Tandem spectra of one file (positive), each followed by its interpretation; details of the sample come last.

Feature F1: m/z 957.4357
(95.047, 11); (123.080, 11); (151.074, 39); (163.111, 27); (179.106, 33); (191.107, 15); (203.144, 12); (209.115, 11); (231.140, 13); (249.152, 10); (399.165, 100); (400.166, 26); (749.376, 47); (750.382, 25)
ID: C47H65N4O17+; most likely C47H64N4O17 as [M+H]+. No structure assigned. tR 3.9 min.
Peak formulas, by exact mass: 750.382 C42H56NO11+ | 399.165 C20H23N4O5+ | 209.115 C10H15N3O2+• | 191.107 C12H15O2+ | 179.106 C11H15O2+ | 163.111 C11H15O+ | 151.074 C9H11O2+ | 123.080 C8H11O+ | 95.047 C4H5N3+•
Ranked candidates for C47H64N4O17 [M+H]+: COC1C=COC2(C)Oc3c(C)c(O)c4c(O)c(c(C=NN5CCN(C)CC5)c(O)c4c3C2=O)NC(=O)C(C)=CC=CC(C)C(O)C(C)C(O)C(C)C(OC2OC(C(=O)O)C(O)C(O)C2O)C1C (in silico): 12% | none of these: 88%

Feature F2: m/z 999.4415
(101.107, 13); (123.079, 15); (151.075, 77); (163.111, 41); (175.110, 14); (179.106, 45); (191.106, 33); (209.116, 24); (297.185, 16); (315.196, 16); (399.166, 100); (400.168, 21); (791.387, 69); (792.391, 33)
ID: Tentatively COC1C=COC2(C)Oc3c(C)c(O)c4c(O)c(c(C=NN5CCN(C)CC5)c(OC5OC(C(=O)O)C(O)C(O)C5O)c4c3C2=O)NC(=O)C(C)=CC=CC(C)C(O)C(C)C(O)C(C)C(OC(C)=O)C1C or a related isomer (C49H66N4O18, [M+H]+). Likely class: Naphthofurans. tR 4.4 min.
Peak formulas, by exact mass: 399.166 C20H23N4O5+ | 315.196 C23H25N+• | 297.185 C20H25O2+ | 209.116 C12H17O3+ | 191.106 C12H15O2+ | 179.106 C11H15O2+ | 175.110 C12H15O+ | 163.111 C11H15O+ | 151.075 C9H11O2+ | 123.079 C8H11O+ | 101.107 C5H13N2+
Ranked candidates for C49H66N4O18 [M+H]+: COC1C=COC2(C)Oc3c(C)c(O)c4c(OC5OC(C(=O)O)C(O)C(O)C5O)c(c(C=NN5CCN(C)CC5)c(O)c4c3C2=O)NC(=O)C(C)=CC=CC(C)C(O)C(C)C(O)C(C)C(OC(C)=O)C1C: 10% | COC1C=COC2(C)Oc3c(C)c(OC4OC(C(=O)O)C(O)C(O)C4O)c4c(O)c(c(C=NN5CCN(C)CC5)c(O)c4c3C2=O)NC(=O)C(C)=CC=CC(C)C(O)C(C)C(O)C(C)C(OC(C)=O)C1C: 4% | COC1C=COC2(C)Oc3c(C)c(O)c4c(O)c(c(C=NN5CCN(C)CC5)c(OC5OC(C(=O)O)C(O)C(O)C5O)c4c3C2=O)NC(=O)C(C)=CC=CC(C)C(O)C(C)C(O)C(C)C(OC(C)=O)C1C: 3% | COC1C=COC2(C)Oc3c(C)c(O)c4c(O)c(c(C=NN5CCN(C)CC5)c(O)c4c3C2=O)NC(=O)C(C)=CC=CC(C)C(O)C(C)C(OC2OC(C(=O)O)C(O)C(O)C2O)C(C)C(OC(C)=O)C1C (in silico): 3% | none of these: 80%

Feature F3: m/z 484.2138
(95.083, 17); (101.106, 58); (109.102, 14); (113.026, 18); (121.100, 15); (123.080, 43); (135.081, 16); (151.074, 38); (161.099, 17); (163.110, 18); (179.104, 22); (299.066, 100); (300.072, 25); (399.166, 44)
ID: Fragments with one fitting formula: 121.100 C9H13+, 101.106 C5H13N2+. tR 4.4 min.

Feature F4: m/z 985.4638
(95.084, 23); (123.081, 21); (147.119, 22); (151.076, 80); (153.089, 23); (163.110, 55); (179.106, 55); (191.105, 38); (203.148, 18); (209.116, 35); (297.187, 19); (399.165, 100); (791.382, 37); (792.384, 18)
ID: Fragments with one fitting formula: 95.084 C7H11+. tR 4.5 min.

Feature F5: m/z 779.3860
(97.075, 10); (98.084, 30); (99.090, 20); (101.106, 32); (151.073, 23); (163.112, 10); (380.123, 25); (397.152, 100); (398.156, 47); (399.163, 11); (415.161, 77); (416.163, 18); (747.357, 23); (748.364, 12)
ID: Likely COC1C=COC2(C)Oc3c(C)c(O)c4c(c3C2=O)C(=O)C(C=NN2CCN(C)CC2)=C(NC(=O)C(C)=CC=CC(C)C(O)C(C)C(O)C(C)C(O)C1C)C4=O (C41H54N4O11, [M+H]+). tR 4.5 min.
Peak formulas, by exact mass: 748.364 C40H52N4O10+• | 747.357 C40H51N4O10+ loss of CH4O | 397.152 C25H21N2O3+ | 380.123 C20H18N3O5+ | 163.112 C11H15O+ | 151.073 C7H9N3O+• | 97.075 C5H9N2+
Ranked candidates for C41H54N4O11 [M+H]+: COC1C=COC2(C)Oc3c(C)c(O)c4c(c3C2=O)C(=O)C(C=NN2CCN(C)CC2)=C(NC(=O)C(C)=CC=CC(C)C(O)C(C)C(O)C(C)C(O)C1C)C4=O: 72% | none of these: 28%

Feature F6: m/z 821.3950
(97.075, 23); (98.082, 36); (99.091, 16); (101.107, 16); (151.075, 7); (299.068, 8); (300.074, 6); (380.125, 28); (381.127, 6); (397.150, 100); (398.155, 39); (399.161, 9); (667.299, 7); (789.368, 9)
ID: [M+H]+ of C43H56N4O12; best candidate, uncertain: COC1C=COC2(C)Oc3c(C)c(O)c4c(c3C2=O)C(=O)C(C=NN2CCN(C)CC2)=C(NC(=O)C(C)=CC=CC(C)C(O)C(C)C(O)C(C)C(OC(C)=O)C1C)C4=O. tR 5.0 min.
Peak formulas, by exact mass: 789.368 C42H53N4O11+ loss of CH4O | 380.125 C25H18NO3+ | 300.074 C18H10N3O2+ | 299.068 C20H11O3+ | 151.075 C9H11O2+ | 101.107 C5H13N2+ | 99.091 C5H11N2+ | 97.075 C5H9N2+
Ranked candidates for C43H56N4O12 [M+H]+: COC1C=COC2(C)Oc3c(C)c(O)c4c(c3C2=O)C(=O)C(C=NN2CCN(C)CC2)=C(NC(=O)C(C)=CC=CC(C)C(O)C(C)C(O)C(C)C(OC(C)=O)C1C)C4=O: 59% | COC1C=COC2(C)OC3C#CC(=O)c4c(O)c(c(C=NN5CCN(C)CC5)c(O)c4C3=C2O)NC(=O)C(C)=CC=CC(C)C(O)C(C)C(O)C(C)C(OC(C)=O)C1C: 4% | COC1C=COC2(C)Oc3c(C)c(O)c4c(O)c(c(C=NN=CN5CCCC5)c(O)c4c3C2=O)NC(=O)C(C)=CC=CC(C)C(O)C(C)C(O)C(C)C(OC(C)=O)C1C: 3% | none of these: 34%

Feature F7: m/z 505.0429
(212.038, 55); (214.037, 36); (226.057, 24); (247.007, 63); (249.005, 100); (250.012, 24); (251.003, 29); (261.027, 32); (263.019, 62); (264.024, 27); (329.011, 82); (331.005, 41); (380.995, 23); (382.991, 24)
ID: Precursor loses C6H8O6 to 329.011. tR 5.0 min.

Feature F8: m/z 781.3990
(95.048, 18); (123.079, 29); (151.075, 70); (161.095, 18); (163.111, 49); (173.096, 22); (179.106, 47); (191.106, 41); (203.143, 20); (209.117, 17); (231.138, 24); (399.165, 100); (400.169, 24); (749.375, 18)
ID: Likely 25-O-Desacetyl rifabutin, COC1C=COC2(C)Oc3c(C)c(O)c4c(O)c(c(C=NN5CCN(C)CC5)c(O)c4c3C2=O)NC(=O)C(C)=CC=CC(C)C(O)C(C)C(O)C(C)C(O)C1C (C41H56N4O11, [M+H]+). tR 5.1 min.
Peak formulas, by exact mass: 749.375 C40H53N4O10+ loss of CH4O | 231.138 C15H19O2+ | 209.117 C12H17O3+ | 203.143 C14H19O+ | 191.106 C12H15O2+ | 179.106 C11H15O2+ | 173.096 C12H13O+ | 163.111 C11H15O+ | 161.095 C11H13O+ | 151.075 C9H11O2+ | 123.079 C8H11O+ | 95.048 C6H7O+
Ranked candidates for C41H56N4O11 [M+H]+: 25-O-Desacetyl rifabutin, COC1C=COC2(C)Oc3c(C)c(O)c4c(O)c(c(C=NN5CCN(C)CC5)c(O)c4c3C2=O)NC(=O)C(C)=CC=CC(C)C(O)C(C)C(O)C(C)C(O)C1C: 74% | none of these: 26%

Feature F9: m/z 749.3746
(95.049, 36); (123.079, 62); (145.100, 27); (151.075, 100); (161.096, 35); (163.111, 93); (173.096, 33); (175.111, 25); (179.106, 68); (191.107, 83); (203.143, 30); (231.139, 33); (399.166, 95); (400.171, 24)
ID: Fragments with one fitting formula: 95.049 C6H7O+. tR 5.1 min.

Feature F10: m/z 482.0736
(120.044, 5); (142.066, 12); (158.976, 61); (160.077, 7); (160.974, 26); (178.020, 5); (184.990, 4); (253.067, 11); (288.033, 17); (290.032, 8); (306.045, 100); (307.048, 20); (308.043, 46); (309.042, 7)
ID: Ion formula probably C22H22Cl2NO7+. tR 5.3 min.

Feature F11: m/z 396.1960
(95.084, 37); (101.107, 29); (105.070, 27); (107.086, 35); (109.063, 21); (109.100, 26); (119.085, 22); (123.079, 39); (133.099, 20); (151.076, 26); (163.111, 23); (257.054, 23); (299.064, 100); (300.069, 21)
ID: Fragments with one fitting formula: 163.111 C11H15O+, 119.085 C9H11+, 109.100 C8H13+, 107.086 C8H11+, 105.070 C8H9+, 101.107 C5H13N2+. tR 5.5 min.

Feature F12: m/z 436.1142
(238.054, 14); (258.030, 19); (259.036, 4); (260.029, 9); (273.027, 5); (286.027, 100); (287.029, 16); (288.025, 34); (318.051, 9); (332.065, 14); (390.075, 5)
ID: C21H23ClNO7+; most likely C21H22ClNO7 as [M+H]+. No structure assigned. tR 5.6 min.

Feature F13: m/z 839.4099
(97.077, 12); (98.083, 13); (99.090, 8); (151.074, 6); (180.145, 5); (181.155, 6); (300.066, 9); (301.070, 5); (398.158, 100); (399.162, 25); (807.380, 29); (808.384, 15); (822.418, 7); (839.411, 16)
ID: C43H59N4O13+; most likely C43H58N4O13 as [M+H]+. No structure assigned. Likely class: Naphthofurans. This scan alone may not settle the call. tR 5.7 min.
Peak formulas, by exact mass: 839.411 C43H59N4O13+ precursor | 808.384 C42H56N4O12+• | 807.380 C42H55N4O12+ loss of CH4O | 398.158 C22H24NO6+ | 300.066 C7H14N3O10+ | 99.090 C5H11N2+ | 97.077 C5H9N2+
Ranked candidates for C43H58N4O13 [M+H]+: COC1C=COC2(C)Oc3c(C)c(O)c4c(O)c(c(C=NN5CCN(C)CC5)c(O)c4c3C2=O)NC(=O)C2(C)OC2C=CC(C)C(O)C(C)C(O)C(C)C(OC(C)=O)C1C: 4% | COC1C=COC2(C)Oc3c(C)c(O)c4c(O)c(c(C=NN5CCN(C)CC5)c(O)c4c3C2=O)NC(=O)C(C)=CC=CC(C)C(O)C(CO)C(O)C(C)C(OC(C)=O)C1C: 4% | COC1C=COC2(C)Oc3c(C)c(O)c4c(O)c(c(C=NN5CCN(C)CC5)c(O)c4c3C2=O)NC(=O)C(C)=CC=CC(C)C(O)C(C)C(O)C(C)C(OC(C)=O)C1(C)O: 3% | COC1C=COC2(C)Oc3c(C)c(O)c4c(O)c(c(C=[N+]([O-])N5CCN(C)CC5)c(O)c4c3C2=O)NC(=O)C(C)=CC=CC(C)C(O)C(C)C(O)C(C)C(OC(C)=O)C1C: 3% | none of these: 86%

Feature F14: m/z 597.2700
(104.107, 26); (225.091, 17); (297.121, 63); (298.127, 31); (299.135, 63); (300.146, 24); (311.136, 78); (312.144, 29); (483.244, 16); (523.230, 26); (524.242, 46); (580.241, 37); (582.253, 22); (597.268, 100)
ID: The ion is C34H37N4O6+. This scan alone may not settle the call. tR 6.4 min.
Peak formulas, by exact mass: 597.268 C34H37N4O6+ precursor | 580.241 C34H34N3O6+ loss of NH3 | 524.242 C33H34NO5+ loss of CH3N3O | 523.230 C31H31N4O4+ loss of C3H6O2 | 312.144 C15H22NO6+ | 311.136 C18H19N2O3+ | 300.146 C17H20N2O3+• | 297.121 C17H17N2O3+ | 225.091 C15H13O2+ | 104.107 C5H14NO+

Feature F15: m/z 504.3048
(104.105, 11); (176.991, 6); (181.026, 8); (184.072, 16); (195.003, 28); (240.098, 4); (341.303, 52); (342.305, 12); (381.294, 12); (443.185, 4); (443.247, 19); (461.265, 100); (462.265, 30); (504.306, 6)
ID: The ion is C23H48NNaO7P+. This scan alone may not settle the call. tR 7.0 min.

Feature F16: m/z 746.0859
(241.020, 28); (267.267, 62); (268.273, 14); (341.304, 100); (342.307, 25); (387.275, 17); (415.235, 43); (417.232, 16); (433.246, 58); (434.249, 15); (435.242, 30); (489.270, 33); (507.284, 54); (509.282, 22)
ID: Not annotated. tR 8.4 min.

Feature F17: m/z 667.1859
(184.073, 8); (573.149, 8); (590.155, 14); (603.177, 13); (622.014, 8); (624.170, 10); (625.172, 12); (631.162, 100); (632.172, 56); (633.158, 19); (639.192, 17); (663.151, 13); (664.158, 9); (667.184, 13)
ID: Precursor loses 2 H2O to 631.162, C2H2O to 625.172. tR 8.7 min.

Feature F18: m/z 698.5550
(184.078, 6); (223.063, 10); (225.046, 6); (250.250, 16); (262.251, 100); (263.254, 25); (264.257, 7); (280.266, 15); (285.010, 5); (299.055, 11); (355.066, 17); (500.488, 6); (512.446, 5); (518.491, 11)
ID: Precursor loses C6H12O6 to 518.491. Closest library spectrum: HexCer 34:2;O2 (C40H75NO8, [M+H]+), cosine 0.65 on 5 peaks; too weak to name it. tR 9.3 min.

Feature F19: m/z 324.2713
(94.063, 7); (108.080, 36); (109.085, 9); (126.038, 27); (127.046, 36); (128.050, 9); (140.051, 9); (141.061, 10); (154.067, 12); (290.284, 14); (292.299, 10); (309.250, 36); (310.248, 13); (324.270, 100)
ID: Precursor loses H2S to 290.284. Fragments with one fitting formula: 108.080 C7H10N+. tR 9.6 min.

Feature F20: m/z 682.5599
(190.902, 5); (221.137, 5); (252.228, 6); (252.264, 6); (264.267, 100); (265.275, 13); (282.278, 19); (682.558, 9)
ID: A weak lead: HexCer 34:1;O2, C40H77NO8, [M+H-H2O]+. Another ion of the same compound would help confirm this. tR 9.7 min.
Peak formulas, by exact mass: 682.558 C40H76NO7+ precursor | 282.278 C18H36NO+ | 264.267 C18H34N+

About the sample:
Organism or sample type: Homo sapiens
Acquired on: maXis
Material: plasma
Dataset: S aureus infection biomarkers
Keywords: GNPS, Metabolomics, plasma, human
